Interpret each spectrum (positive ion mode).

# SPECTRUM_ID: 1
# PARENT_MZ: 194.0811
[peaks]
91.0553   338; 95.0501   33; 103.0549   52 = C8H7+ (C2H5NO3 lost); 107.0494   513 = C7H7O+ (C3H5NO2 lost); 108.0569   58; 109.0652   77 = C7H9O+ (C3H3NO2 lost); 117.0591   71; 118.0660   102 = C8H8N+ (C2H4O3 lost)
119.0496   93 = C8H7O+ (C2H5NO2 lost); 120.0460   76; 121.0633   54; 133.0529   75; 134.0597   245 = C8H8NO+ (C2H4O2 lost); 135.0458   80; 135.0676   999 = C8H9NO+•; 136.0704   56
146.0608   33; 148.0758   72 = C9H10NO+ (CH2O2 lost); 149.0818   43; 150.0912   305 = C9H12NO+ (CO2 lost); 176.0681   32
Annotation: Ion C10H12NO3+, likely [M+H]+ of C10H11NO3; structure open. Elutes at 3.9 min.

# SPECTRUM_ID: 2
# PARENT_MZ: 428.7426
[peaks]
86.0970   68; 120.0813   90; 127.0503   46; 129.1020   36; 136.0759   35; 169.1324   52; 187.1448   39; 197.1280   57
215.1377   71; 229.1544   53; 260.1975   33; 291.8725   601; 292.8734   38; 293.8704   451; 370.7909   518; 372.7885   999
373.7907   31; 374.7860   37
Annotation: Fragments with one fitting formula: 120.0813 C8H10N+, 86.0970 C5H12N+. Elutes at 3.9 min.

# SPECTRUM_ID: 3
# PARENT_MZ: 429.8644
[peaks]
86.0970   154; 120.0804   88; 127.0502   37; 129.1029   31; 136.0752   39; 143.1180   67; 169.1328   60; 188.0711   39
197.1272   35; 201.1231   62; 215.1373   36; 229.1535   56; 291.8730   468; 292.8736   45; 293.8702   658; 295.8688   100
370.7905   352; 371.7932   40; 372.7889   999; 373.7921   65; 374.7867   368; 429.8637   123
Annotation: Likely inorganic or metal-containing ion. Elutes at 3.9 min.

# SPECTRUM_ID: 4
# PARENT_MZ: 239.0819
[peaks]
136.0882   36; 139.0530   66; 166.0642   172 = C12H8N+ (C2H3NO2 lost); 178.0666   118; 192.0662   129; 193.0753   174 = C13H9N2+ (CH2O2 lost); 194.0778   57; 221.0714   240 = C14H9N2O+ (H2O lost)
222.0731   35; 239.0808   999 = C14H11N2O2+ (precursor)
Annotation: Best ion formula, uncertain: C14H11N2O2+. The call may need more than this one scan. Elutes at 4.3 min.
Candidates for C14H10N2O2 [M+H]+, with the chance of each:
- 10% 6-methylphenazine-1-carboxylic acid, Cc1cccc2nc3c(C(=O)O)cccc3nc12
- 9% CC(=O)c1cccc2nc3c(O)cccc3nc12 (in silico)
- 3% 1-(2-hydroxyphenazin-1-yl)ethanone, CC(=O)c1c(O)ccc2nc3ccccc3nc12
- 78% other

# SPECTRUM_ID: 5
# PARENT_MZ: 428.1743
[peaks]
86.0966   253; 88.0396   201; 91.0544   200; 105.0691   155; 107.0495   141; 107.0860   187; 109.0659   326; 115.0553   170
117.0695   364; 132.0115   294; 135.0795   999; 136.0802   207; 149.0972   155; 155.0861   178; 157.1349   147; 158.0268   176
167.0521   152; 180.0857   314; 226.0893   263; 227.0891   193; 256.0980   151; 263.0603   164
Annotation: Fragments with one fitting formula: 155.0861 C12H11+, 117.0695 C9H9+, 107.0860 C8H11+, 107.0495 C7H7O+, 91.0544 C7H7+, 88.0396 C3H6NO2+, 86.0966 C5H12N+. Elutes at 4.3 min.

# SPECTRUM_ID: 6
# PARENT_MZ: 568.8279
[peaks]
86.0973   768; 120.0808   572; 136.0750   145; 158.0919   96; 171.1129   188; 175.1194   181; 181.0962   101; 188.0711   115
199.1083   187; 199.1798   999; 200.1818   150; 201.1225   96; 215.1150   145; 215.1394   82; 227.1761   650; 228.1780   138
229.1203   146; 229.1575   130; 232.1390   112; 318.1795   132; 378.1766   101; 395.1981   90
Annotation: Fragments with one fitting formula: 171.1129 C8H15N2O2+, 158.0919 C6H12N3O2+, 120.0808 C8H10N+. Elutes at 4.5 min.

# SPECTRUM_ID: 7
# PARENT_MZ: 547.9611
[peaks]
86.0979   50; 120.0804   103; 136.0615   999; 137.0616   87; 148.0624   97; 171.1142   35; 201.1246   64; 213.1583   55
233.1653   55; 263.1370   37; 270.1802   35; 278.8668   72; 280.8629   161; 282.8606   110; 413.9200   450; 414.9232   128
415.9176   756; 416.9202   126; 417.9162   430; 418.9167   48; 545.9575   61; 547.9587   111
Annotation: Likely inorganic or metal-containing ion. Elutes at 4.6 min.

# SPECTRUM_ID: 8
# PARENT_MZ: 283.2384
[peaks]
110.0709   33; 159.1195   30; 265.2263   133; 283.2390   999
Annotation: Best ion formula, uncertain: C16H31N2O2+. Elutes at 4.7 min.

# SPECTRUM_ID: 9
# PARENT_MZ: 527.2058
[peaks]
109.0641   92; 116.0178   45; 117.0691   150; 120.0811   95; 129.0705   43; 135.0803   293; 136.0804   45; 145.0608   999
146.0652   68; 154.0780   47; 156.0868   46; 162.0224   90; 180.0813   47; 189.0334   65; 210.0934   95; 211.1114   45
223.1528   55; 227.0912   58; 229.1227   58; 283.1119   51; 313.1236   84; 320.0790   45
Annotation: Fragments with one fitting formula: 145.0608 C5H9N2O3+, 135.0803 C9H11O+, 120.0811 C8H10N+. Elutes at 4.7 min.

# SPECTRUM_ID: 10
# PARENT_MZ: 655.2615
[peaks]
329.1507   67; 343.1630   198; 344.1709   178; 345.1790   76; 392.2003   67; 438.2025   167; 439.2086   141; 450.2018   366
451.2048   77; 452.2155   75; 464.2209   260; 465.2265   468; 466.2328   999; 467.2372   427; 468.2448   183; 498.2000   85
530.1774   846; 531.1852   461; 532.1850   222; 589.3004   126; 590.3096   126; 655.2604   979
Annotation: Ranked ion formulas (unconfirmed): C32H39N4O11+ (93% of fragment height). Elutes at 4.9 min.

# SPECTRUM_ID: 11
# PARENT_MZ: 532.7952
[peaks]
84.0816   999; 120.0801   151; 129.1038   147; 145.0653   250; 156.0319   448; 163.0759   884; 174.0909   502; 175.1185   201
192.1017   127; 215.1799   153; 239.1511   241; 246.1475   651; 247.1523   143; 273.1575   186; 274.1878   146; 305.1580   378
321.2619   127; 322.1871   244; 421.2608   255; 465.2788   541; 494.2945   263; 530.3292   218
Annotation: No confident match or formula. Elutes at 5.0 min.

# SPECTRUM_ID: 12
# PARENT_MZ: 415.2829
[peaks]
95.0866   184; 109.1015   141 = C8H13+; 121.1011   235 = C9H13+; 133.1033   185; 135.1165   460 = C10H15+; 147.1180   236; 149.1319   295 = C11H17+; 159.1181   141
161.1323   400 = C12H17+; 175.1474   276 = C13H19+; 181.1215   203 = C11H17O2+; 195.1358   169 = C10H20NaO2+; 201.1640   120 = C15H21+; 215.1801   309 = C16H23+; 229.1963   120; 247.1703   234
257.2255   144 = C19H29+ (C5H11NaO4 lost); 261.1856   163 = C17H25O2+ (C7H15NaO2 lost); 275.1994   137; 357.2784   999 = C24H37O2+ (H3NaO2 lost); 358.2802   196; 415.2777   160 = C24H40NaO4+ (precursor)
Annotation: [M+Na]+ of C24H40O4; probably ChenoDeoxyCholic acid, CC(CCC(=O)O)C1CCC2C3C(O)CC4CC(O)CCC4(C)C3CCC12C or a near isomer. Class: Steroids and steroid derivatives. Elutes at 5.9 min.
Candidates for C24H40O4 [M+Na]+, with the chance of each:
- 30% Deoxycholic acid, CC(CCC(=O)O)C1CCC2C3CCC4CC(O)CCC4(C)C3CC(O)C12C
- 8% ChenoDeoxyCholic acid, CC(CCC(=O)O)C1CCC2C3C(O)CC4CC(O)CCC4(C)C3CCC12C
- 5% CC(CCC(=O)O)C1CCC2C3CCC4CC(O)CCC4(C)C3C(O)CC12C
- 3% CC(CCC(=O)O)C1CC(O)C2C3CCC4CC(O)CCC4(C)C3CCC12C
- 54% other

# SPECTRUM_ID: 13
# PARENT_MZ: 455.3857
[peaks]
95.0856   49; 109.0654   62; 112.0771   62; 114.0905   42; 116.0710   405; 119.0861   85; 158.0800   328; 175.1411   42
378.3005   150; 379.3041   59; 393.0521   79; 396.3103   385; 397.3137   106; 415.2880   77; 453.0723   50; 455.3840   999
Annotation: Fragments with one fitting formula: 119.0861 C9H11+, 116.0710 C5H10NO2+, 109.0654 C7H9O+, 95.0856 C7H11+. Elutes at 6.0 min.

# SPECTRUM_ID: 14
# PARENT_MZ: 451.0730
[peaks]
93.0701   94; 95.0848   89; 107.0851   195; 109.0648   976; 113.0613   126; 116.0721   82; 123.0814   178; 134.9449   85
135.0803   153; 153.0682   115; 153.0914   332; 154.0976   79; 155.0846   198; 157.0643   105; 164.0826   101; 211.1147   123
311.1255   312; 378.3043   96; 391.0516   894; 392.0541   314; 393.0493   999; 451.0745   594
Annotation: Precursor loses C2H4O2 to 391.0516. Fragments with one fitting formula: 153.0914 C9H13O2+, 135.0803 C9H11O+, 109.0648 C7H9O+, 107.0851 C8H11+, 93.0701 C7H9+. Elutes at 6.0 min.

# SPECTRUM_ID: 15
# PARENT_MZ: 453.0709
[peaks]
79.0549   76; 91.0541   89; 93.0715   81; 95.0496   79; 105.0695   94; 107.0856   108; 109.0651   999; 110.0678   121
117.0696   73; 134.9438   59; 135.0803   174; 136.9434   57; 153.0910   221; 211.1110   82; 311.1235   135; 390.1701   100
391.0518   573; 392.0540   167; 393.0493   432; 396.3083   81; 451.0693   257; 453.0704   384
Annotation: Precursor loses C2H4O2 to 393.0493. Fragments with one fitting formula: 135.0803 C9H11O+, 117.0696 C9H9+, 109.0651 C7H9O+, 107.0856 C8H11+, 105.0695 C8H9+, 95.0496 C6H7O+, 91.0541 C7H7+. Elutes at 6.1 min.

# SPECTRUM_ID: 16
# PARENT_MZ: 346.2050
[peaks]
81.0700   61 = C6H9+; 95.0864   172 = C7H11+; 97.1024   98; 108.0114   126 = C2H6NO2S+; 109.1008   215 = C8H13+; 121.0986   88; 123.1169   300 = C9H15+; 124.1219   64
126.0220   999 = C2H8NO3S+; 135.1162   62 = C10H15+; 139.1125   110 = C9H15O+; 147.1177   177 = C11H15+ (C6H17NO4S lost); 149.1294   66; 165.1302   110; 175.1458   83; 203.1792   136 = C15H23+ (C2H9NO4S lost)
208.0642   88 = C7H14NO4S+ (C10H18 lost); 221.1866   74; 222.0786   73 = C8H16NO4S+ (C9H16 lost); 236.0957   68 = C9H18NO4S+ (C8H14 lost); 264.1246   97; 346.2065   92 = C17H32NO4S+ (precursor)
Annotation: Ion C17H32NO4S+, likely [M+H]+ of C17H31NO4S; structure open. Elutes at 6.1 min.
Candidates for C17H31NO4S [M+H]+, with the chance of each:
- 13% CC(C)=CCCC(C)=CCCC(C)CC(=O)NCCS(=O)(=O)O (in silico)
- 87% other

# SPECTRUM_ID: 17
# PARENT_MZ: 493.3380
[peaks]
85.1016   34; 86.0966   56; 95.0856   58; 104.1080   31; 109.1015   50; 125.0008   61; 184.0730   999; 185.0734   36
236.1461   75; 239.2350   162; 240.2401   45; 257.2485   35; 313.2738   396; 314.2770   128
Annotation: Precursor loses C6H12O6 to 313.2738. Fragments with one fitting formula: 109.1015 C8H13+, 95.0856 C7H11+, 86.0966 C5H12N+. Elutes at 6.6 min.

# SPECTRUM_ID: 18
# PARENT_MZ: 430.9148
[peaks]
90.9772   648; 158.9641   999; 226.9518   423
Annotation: Probably not a sample metabolite as such: salt cluster ion, C6H6O12Na7+. Elutes at 12.4 min.

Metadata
Sample origin: Kyphosus cinerascens
Instrument: maXis
Preparation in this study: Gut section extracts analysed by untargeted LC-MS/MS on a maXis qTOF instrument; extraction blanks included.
Setting: wild-caught
Material: gut (foregut or midgut)
Treatment: wild diet
Study: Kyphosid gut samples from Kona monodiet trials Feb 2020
